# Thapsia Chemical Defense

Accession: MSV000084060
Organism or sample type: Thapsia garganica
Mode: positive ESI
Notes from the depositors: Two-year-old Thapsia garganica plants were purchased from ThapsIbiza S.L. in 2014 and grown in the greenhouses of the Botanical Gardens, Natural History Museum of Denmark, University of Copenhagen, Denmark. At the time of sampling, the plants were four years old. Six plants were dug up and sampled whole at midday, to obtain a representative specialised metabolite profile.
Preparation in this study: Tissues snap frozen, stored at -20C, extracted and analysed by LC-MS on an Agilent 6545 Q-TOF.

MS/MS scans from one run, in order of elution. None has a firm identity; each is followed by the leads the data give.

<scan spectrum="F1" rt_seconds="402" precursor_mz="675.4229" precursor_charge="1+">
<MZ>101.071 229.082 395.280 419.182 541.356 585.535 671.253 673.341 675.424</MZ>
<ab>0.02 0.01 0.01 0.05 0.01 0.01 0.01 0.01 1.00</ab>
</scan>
Tentative composition C40H60NaO7+. This ion alone may not settle the call. Estimated probability 0.75.
Peak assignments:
- 229.082: C12H14NaO3+
- 395.280: C23H39O5+
- 419.182: C24H28NaO5+
- 675.424: C40H60NaO7+ (precursor)

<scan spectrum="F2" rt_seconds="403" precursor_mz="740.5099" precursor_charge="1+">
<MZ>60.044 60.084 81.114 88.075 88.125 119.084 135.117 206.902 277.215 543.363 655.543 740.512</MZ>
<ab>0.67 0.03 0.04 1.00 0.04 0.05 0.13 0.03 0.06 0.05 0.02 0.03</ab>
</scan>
Small ions: 135.117 C10H15+, 88.075 C4H10NO+, 60.044 C2H6NO+. Formula candidates: C44H70NO8+, score 0.26.

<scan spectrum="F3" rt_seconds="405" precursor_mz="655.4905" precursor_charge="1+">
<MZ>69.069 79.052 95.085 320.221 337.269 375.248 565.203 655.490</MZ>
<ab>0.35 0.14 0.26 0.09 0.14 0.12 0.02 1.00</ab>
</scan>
Small ions: 95.085 C7H11+, 69.069 C5H9+.

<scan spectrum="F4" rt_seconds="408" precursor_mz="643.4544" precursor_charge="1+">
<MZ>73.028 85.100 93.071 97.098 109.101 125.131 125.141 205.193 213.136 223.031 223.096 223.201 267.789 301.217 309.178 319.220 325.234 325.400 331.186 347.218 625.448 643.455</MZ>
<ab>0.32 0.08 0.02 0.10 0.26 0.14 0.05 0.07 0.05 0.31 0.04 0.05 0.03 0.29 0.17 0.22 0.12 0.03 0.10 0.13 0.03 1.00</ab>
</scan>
Small ions: 109.101 C8H13+, 73.028 C3H5O2+.

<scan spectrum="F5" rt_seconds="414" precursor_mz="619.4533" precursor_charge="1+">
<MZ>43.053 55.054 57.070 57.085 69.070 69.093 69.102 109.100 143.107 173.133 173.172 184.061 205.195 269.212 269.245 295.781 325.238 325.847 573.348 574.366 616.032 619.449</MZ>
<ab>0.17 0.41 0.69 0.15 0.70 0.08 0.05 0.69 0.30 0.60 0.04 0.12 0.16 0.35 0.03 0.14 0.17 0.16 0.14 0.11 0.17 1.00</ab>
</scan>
Tentative composition C35H64NaO7+. A better scan would help confirm this. Estimated probability 0.88.
Peak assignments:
- 55.054: C4H7+
- 57.070: C4H9+
- 69.070: C5H9+
- 109.100: C8H13+
- 143.107: C8H15O2+
- 173.133: C13H17+
- 205.195: C15H25+
- 325.238: C19H33O4+
- 619.449: C35H64NaO7+ (precursor)

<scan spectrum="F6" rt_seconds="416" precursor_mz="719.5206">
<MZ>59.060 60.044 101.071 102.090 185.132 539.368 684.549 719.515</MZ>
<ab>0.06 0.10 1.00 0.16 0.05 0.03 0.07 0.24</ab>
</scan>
Small ions: 101.071 C4H9N2O+, 60.044 C2H6NO+, 59.060 C2H7N2+.

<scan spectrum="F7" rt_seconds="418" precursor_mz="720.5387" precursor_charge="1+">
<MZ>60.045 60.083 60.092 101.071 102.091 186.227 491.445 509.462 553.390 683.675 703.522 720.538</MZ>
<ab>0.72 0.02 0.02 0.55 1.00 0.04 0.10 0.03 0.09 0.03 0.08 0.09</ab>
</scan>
Small ions: 101.071 C4H9N2O+, 60.045 C2H6NO+.

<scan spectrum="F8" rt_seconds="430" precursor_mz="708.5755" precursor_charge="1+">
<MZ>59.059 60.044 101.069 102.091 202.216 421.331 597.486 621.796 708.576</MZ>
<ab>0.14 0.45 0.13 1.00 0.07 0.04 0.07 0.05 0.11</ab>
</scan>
Small ions: 60.044 C2H6NO+, 59.059 C2H7N2+.

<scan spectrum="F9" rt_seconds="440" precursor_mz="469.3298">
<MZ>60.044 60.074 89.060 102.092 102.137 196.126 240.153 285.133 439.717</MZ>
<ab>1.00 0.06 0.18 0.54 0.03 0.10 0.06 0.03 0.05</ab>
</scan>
Small ions: 102.092 C5H12NO+, 89.060 C4H9O2+, 60.044 C2H6NO+. Often a marker: 89.060 (polyethylene glycol unit); isomers are possible.

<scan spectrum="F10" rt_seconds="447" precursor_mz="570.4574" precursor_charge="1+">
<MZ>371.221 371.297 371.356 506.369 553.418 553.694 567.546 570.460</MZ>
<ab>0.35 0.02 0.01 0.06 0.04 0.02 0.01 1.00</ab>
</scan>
Ion formula C29H64NO9+; adduct and structure open. A better scan would help confirm this.

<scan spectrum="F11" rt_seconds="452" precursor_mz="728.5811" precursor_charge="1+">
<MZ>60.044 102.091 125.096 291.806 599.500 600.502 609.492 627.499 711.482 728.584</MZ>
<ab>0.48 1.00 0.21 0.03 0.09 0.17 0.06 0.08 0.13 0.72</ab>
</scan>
Small ions: 125.096 C8H13O+, 60.044 C2H6NO+.

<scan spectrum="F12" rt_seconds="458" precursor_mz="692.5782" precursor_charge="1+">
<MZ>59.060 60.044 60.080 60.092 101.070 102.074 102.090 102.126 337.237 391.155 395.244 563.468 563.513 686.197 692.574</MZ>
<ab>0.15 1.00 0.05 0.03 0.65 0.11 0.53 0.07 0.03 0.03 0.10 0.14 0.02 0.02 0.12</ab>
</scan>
Small ions: 101.070 C4H9N2O+, 60.080 C3H10N+, 60.044 C2H6NO+, 59.060 C2H7N2+.

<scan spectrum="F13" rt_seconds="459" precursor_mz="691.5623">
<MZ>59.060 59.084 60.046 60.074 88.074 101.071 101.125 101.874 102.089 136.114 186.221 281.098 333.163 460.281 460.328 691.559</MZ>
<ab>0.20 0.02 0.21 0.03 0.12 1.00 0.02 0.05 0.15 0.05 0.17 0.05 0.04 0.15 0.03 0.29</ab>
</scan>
Small ions: 101.071 C4H9N2O+, 88.074 C4H10NO+, 59.060 C2H7N2+.

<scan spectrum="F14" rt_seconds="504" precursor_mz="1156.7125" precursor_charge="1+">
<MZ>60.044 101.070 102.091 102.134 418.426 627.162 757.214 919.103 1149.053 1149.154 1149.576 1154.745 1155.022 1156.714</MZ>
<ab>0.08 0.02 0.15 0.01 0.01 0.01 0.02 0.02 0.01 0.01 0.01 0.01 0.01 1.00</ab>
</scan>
Small ions: 102.091 C5H12NO+, 101.070 C4H9N2O+, 60.044 C2H6NO+.

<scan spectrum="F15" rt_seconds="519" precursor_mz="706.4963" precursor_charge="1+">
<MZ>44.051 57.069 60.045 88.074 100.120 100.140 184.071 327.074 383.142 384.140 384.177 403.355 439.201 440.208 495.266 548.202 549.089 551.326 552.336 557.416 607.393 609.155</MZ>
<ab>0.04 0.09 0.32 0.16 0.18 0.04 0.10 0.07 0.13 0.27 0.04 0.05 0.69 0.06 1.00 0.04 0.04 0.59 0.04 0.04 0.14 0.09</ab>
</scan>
Small ions: 60.045 C2H6NO+, 57.069 C4H9+.
